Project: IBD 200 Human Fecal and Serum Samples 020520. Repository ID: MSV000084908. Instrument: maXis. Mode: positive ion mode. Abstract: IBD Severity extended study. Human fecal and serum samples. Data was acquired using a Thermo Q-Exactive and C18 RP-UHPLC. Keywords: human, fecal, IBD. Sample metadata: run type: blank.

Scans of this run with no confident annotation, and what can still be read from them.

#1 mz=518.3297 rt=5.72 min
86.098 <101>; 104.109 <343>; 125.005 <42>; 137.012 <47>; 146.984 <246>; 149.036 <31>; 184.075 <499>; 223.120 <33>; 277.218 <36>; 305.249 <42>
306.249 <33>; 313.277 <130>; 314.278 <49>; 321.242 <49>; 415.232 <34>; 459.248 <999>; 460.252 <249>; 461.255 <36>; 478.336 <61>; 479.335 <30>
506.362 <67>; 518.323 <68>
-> Likely the lipid LPC 16:0 (C24H50NO7P, [M+Na]+). Confidence 0.81.
Peak assignments: m/z 86.098 C5H12N+; m/z 104.109 C5H14NO+; m/z 146.984 C4H4O4P+; m/z 459.248 C21H41NaO7P+ (loss of C3H9N); m/z 518.323 C24H50NNaO7P+ precursor

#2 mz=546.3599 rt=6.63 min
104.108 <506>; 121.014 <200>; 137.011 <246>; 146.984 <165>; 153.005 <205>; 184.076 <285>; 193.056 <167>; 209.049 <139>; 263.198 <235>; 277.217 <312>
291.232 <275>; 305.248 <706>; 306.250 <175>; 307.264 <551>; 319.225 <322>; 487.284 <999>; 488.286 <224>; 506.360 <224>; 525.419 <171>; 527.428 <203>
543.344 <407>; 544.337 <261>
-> Tentatively the lipid LPC 20:3 (C28H52NO7P, [M+H]+). A better scan would help confirm this. Confidence 0.57.
Peak assignments: m/z 104.108 C5H14NO+; m/z 146.984 C4H4O4P+; m/z 184.076 C12H10NO+; m/z 263.198 C17H27O2+; m/z 277.217 C18H29O2+; m/z 291.232 C19H31O2+; m/z 305.248 C20H33O2+; m/z 307.264 C20H35O2+; m/z 319.225 C20H31O3+; m/z 487.284 C25H44O7P+ (loss of C3H9N)

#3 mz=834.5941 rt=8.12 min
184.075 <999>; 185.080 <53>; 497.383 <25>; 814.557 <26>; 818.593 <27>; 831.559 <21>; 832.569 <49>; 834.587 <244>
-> Likely the lipid PC 36:2;O3 (C44H84NO11P, [M+H]+). Confidence 0.74.

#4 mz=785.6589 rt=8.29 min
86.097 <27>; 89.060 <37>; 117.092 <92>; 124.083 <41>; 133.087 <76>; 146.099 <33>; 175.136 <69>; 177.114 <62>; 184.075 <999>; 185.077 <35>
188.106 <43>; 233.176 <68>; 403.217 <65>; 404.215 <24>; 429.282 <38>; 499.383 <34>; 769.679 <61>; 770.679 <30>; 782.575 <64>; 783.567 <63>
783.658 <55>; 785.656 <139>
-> Ion formula probably C45H90N2O6P+. Confidence 0.74.
Peak assignments: m/z 117.092 C6H13O2+; m/z 188.106 C12H14NO+; m/z 785.656 C45H90N2O6P+ precursor

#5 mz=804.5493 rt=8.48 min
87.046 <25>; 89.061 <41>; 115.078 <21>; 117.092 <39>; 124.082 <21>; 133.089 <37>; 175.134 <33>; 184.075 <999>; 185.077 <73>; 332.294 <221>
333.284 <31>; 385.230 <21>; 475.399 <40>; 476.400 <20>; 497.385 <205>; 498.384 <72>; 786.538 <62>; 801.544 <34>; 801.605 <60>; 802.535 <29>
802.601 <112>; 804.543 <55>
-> C46H79NO8P+; most likely C46H78NO8P as [M+H]+. No structure assigned. Confidence 0.74.
Peak assignments: m/z 332.294 C22H38NO+; m/z 786.538 C46H77NO7P+ (loss of H2O)

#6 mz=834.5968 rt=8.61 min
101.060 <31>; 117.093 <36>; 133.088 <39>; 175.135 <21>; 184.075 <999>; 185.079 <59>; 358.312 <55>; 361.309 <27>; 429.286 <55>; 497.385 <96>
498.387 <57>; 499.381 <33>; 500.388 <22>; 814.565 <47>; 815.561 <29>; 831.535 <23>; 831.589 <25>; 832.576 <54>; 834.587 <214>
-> C48H85NO8P+; most likely C48H84NO8P as [M+H]+. No structure assigned. Confidence 0.74.
Peak assignments: m/z 358.312 C24H40NO+

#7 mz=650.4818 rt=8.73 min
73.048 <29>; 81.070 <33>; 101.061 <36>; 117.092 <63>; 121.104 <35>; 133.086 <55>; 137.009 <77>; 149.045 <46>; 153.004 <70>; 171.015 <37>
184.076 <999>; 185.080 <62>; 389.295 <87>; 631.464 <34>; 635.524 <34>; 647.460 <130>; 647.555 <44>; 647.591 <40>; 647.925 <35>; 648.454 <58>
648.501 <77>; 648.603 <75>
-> Tentatively the lipid PC 26:0 (C34H69NO8P, [M]+). Confidence 0.57.
Peak assignments: m/z 117.092 C6H13O2+; m/z 149.045 C5H9O5+; m/z 184.076 C12H10NO+

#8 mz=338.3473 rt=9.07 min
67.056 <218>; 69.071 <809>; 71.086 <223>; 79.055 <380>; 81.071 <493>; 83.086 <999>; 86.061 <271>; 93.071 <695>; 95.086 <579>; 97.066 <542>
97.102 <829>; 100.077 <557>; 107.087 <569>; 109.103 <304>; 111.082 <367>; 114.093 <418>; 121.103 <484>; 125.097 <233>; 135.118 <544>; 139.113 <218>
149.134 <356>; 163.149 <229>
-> C22H44NO+; most likely C22H43NO as [M+H]+. No structure assigned. Confidence 0.72.
Peak assignments: m/z 67.056 C5H7+; m/z 69.071 C5H9+; m/z 71.086 C5H11+; m/z 79.055 C6H7+; m/z 81.071 C6H9+; m/z 83.086 C6H11+; m/z 86.061 C4H8NO+; m/z 93.071 C7H9+; m/z 95.086 C7H11+; m/z 97.066 C6H9O+; m/z 97.102 C7H13+; m/z 100.077 C5H10NO+; m/z 107.087 C8H11+; m/z 111.082 C7H11O+; m/z 121.103 C9H13+; m/z 125.097 C8H13O+; m/z 135.118 C10H15+; m/z 139.113 C9H15O+; m/z 149.134 C11H17+; m/z 163.149 C12H19+

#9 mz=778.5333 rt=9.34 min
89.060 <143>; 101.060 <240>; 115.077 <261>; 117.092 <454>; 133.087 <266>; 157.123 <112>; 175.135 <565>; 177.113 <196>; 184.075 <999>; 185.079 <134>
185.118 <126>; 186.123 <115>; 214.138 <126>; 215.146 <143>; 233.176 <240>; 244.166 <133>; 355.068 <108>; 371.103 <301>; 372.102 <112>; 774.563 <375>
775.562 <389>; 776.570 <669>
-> Tentatively the lipid PC 36:6 (C44H76NO8P, [M+H]+). Confidence 0.56.
Peak assignments: m/z 101.060 C5H9O2+; m/z 115.077 C6H11O2+; m/z 117.092 C6H13O2+; m/z 157.123 C9H17O2+; m/z 185.118 C10H17O3+; m/z 233.176 C12H25O4+

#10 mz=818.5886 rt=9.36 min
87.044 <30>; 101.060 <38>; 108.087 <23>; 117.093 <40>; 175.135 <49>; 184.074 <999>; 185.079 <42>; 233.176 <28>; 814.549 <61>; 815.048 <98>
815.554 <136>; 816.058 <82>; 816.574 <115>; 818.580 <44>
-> Likely the lipid PC 36:2;O2 (C44H84NO10P, [M+H]+). Confidence 0.76.

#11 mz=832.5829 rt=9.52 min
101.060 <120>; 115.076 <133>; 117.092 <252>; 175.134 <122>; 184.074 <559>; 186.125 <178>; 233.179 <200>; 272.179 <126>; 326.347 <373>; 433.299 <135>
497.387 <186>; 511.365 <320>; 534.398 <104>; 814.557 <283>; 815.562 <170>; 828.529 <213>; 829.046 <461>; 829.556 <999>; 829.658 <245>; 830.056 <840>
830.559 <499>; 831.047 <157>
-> Ion formula C48H83NO8P+; adduct and structure open. A better scan would help confirm this.

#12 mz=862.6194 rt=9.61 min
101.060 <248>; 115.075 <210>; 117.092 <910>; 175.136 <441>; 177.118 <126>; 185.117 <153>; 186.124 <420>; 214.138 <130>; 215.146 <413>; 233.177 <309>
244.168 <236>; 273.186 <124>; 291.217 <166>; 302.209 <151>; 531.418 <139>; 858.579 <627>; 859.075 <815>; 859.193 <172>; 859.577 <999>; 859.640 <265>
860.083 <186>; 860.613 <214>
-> Ion formula probably C46H88NO13+. A better scan would help confirm this.

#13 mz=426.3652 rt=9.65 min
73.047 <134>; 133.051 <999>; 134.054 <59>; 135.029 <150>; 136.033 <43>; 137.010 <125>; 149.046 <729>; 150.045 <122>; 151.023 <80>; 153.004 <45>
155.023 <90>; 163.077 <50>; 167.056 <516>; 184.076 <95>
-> Likely siloxane background ion. Confidence 0.95.

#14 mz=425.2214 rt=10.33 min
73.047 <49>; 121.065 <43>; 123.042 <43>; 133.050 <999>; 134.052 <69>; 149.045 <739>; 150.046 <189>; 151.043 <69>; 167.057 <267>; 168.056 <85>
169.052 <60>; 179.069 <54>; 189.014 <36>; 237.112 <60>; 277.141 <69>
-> Likely siloxane background ion. Confidence 0.95.

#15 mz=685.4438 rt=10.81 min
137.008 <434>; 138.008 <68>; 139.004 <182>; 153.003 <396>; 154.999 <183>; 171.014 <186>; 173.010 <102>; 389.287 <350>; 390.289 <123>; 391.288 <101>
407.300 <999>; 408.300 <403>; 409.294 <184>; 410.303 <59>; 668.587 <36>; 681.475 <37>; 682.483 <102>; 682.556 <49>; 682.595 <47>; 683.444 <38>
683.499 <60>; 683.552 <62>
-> Ion formula probably C42H63NaO4P+. Another ion of the same compound would help confirm this.
